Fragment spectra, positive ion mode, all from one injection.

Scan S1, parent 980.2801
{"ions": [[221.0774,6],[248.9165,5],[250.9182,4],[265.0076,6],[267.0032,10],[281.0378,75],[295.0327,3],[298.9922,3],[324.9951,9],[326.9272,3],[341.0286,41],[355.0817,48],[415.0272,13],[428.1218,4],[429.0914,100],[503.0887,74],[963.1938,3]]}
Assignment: Reads as siloxane background ion. A better scan would help confirm this. Retention time: 24.8 min.

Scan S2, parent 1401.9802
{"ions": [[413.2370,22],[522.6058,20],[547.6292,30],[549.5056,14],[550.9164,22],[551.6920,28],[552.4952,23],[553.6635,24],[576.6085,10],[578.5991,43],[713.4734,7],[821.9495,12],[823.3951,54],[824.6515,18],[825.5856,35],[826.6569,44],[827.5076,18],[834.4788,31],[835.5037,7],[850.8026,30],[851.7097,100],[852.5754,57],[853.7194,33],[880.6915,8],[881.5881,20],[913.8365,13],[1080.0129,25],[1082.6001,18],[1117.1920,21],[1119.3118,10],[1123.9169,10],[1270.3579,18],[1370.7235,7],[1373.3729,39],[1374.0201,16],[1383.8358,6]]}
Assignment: Ion formula probably C77H143O17P2+. Another ion of the same compound would help confirm this. Some main peaks are unassigned, so the spectrum may be mixed. Retention time: 25.1 min.

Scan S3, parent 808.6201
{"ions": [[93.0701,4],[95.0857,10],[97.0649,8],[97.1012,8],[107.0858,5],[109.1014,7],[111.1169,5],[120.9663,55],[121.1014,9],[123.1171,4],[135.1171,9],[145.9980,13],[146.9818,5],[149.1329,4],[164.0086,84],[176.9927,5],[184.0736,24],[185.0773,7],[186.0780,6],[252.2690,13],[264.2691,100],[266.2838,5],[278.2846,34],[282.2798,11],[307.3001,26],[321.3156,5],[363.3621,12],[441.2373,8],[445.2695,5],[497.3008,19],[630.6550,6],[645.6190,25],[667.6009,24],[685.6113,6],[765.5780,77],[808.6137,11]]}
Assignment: Ion formula probably C47H87NO7P+. A better scan would help confirm this. Retention time: 25.0 min.
Peaks:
- 93.0701 = C7H9+
- 95.0857 = C7H11+
- 97.0649 = C6H9O+
- 97.1012 = C7H13+
- 107.0858 = C8H11+
- 109.1014 = C8H13+
- 111.1169 = C8H15+
- 121.1014 = C9H13+
- 123.1171 = C9H15+
- 135.1171 = C10H15+
- 149.1329 = C11H17+
- 184.0736 = C5H15NO4P+
- 252.2690 = C17H34N+
- 264.2691 = C18H34N+
- 266.2838 = C18H36N+
- 278.2846 = C19H36N+
- 282.2798 = C18H36NO+
- 307.3001 = C21H39O+
- 321.3156 = C22H41O+
- 363.3621 = C25H47O+
- 630.6550 = C43H84NO+
- 645.6190 = C43H81O3+
- 765.5780 = C45H82O7P+ (loss of C2H5N)
- 808.6137 = C47H87NO7P+ (precursor)

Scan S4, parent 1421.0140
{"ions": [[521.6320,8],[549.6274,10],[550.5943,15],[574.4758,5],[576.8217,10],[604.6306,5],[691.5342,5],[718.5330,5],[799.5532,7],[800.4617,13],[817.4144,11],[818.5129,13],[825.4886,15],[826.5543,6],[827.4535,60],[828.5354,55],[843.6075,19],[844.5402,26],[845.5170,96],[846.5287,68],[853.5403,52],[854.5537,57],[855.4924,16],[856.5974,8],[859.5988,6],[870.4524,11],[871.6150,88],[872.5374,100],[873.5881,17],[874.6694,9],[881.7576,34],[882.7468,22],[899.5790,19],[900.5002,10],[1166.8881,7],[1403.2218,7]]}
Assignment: Ion formula probably C77H146NO17P2+. What was isolated is the M+2 isotope of that ion. Retention time: 25.1 min.

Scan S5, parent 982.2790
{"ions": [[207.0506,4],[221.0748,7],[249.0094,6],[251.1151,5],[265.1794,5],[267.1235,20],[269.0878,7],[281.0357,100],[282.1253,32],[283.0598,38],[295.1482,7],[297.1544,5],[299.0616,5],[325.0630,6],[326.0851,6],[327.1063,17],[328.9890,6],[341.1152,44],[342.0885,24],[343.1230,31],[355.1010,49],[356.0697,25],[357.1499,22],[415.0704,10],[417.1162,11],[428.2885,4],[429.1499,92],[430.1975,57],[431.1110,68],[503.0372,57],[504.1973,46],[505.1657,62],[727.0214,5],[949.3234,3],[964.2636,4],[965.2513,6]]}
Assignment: Reads as siloxane background ion. A better scan would help confirm this. Retention time: 24.8 min.

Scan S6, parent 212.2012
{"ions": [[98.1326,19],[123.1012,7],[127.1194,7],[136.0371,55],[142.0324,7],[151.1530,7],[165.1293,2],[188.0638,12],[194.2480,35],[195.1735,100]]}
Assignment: Ion formula probably C13H26NO+. Some main peaks are unassigned, so the spectrum may be mixed. Retention time: 25.0 min.

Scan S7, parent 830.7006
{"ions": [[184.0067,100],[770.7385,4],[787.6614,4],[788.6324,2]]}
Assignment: Ion formula probably C48H97NO7P+. A better scan would help confirm this. Retention time: 25.0 min.

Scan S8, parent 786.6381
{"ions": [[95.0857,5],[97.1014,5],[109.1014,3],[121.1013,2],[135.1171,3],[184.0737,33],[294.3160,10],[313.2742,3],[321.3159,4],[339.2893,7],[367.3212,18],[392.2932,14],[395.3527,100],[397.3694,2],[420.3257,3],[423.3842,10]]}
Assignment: Tentatively the lipid PE O-40:2 (C45H88NO7P, [M+H]+). Retention time: 24.9 min.
Peaks:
- 95.0857 = C7H11+
- 97.1014 = C7H13+
- 184.0737 = C5H15NO4P+
- 294.3160 = C20H40N+
- 321.3159 = C22H41O+
- 339.2893 = C21H39O3+
- 367.3212 = C23H43O3+
- 392.2932 = C20H43NO4P+
- 395.3527 = C25H47O3+
- 423.3842 = C27H51O3+

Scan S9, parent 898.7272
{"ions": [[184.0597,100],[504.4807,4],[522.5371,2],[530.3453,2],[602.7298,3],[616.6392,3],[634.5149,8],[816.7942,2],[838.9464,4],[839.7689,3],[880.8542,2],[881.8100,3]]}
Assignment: Ion formula probably C52H101NO8P+. Retention time: 25.1 min.

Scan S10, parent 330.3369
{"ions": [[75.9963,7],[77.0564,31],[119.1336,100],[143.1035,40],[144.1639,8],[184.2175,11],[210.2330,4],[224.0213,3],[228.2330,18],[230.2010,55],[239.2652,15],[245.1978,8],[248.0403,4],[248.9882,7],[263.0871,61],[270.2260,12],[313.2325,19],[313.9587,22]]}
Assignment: Ion formula probably C20H44NO2+. Some main peaks are unassigned, so the spectrum may be mixed. Retention time: 25.0 min.

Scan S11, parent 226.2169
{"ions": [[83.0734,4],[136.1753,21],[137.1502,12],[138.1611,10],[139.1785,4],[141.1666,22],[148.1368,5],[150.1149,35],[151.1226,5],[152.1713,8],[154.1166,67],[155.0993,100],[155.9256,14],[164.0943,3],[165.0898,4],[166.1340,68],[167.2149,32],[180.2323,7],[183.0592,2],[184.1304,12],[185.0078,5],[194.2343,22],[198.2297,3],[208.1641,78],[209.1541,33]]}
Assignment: Ion formula probably C14H28NO+. A better scan would help confirm this. Some main peaks are unassigned, so the spectrum may be mixed. Retention time: 25.0 min.

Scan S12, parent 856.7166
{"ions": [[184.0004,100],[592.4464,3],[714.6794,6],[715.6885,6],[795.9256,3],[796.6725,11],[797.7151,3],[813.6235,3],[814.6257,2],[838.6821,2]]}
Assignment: Tentatively the lipid PE 45:0 (C50H100NO8P, [M+H-H2O]+). Retention time: 24.9 min.
Peaks:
- 184.0004 = C3H7NO6P+
- 714.6794 = C47H88NO3+

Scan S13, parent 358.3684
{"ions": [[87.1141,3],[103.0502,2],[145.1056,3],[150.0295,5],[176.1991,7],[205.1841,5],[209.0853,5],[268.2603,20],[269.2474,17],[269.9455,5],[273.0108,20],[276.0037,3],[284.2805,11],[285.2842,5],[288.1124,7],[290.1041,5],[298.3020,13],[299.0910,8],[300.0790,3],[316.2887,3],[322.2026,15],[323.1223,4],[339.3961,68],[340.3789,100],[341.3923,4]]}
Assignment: Ion formula probably C22H48NO2+. Some main peaks are unassigned, so the spectrum may be mixed. Retention time: 24.9 min.

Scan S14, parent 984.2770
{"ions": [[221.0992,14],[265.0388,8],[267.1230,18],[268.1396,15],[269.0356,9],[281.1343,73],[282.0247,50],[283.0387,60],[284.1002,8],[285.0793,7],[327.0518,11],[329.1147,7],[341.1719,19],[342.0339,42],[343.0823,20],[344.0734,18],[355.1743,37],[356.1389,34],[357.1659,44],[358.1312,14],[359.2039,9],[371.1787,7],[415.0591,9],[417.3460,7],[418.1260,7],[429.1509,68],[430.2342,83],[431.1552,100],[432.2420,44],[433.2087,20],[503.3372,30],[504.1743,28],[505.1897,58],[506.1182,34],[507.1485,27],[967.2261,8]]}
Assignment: Reads as siloxane background ion. A better scan would help confirm this. Retention time: 24.8 min.

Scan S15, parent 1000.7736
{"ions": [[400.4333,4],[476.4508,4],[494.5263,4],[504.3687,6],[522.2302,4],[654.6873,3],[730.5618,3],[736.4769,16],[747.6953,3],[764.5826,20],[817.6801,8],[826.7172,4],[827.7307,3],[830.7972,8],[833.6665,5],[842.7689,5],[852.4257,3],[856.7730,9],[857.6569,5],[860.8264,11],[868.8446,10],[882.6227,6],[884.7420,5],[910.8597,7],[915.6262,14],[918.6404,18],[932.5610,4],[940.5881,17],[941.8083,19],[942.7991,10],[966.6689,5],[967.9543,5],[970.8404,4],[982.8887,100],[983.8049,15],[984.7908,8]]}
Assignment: Ion formula probably C60H107NO8P+. A better scan would help confirm this. Retention time: 25.0 min.

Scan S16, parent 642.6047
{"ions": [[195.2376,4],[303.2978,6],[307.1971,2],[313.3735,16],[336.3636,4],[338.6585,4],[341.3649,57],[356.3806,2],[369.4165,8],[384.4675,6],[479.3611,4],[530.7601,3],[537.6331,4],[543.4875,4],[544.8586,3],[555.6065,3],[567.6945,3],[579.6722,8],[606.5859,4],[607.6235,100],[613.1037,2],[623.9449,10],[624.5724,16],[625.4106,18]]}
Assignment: Ion formula probably C39H80NO5+. Some main peaks are unassigned, so the spectrum may be mixed. Retention time: 25.2 min.

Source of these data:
Sample origin: Homo sapiens
Acquired on: LTQ Orbitrap Velos
Preparation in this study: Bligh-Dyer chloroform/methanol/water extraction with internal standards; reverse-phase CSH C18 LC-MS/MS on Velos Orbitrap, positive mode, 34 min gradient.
Sample: strain: HEK293T; time: 48 h; material: cells; treatment: viral protein orf8 plasmid
Dataset: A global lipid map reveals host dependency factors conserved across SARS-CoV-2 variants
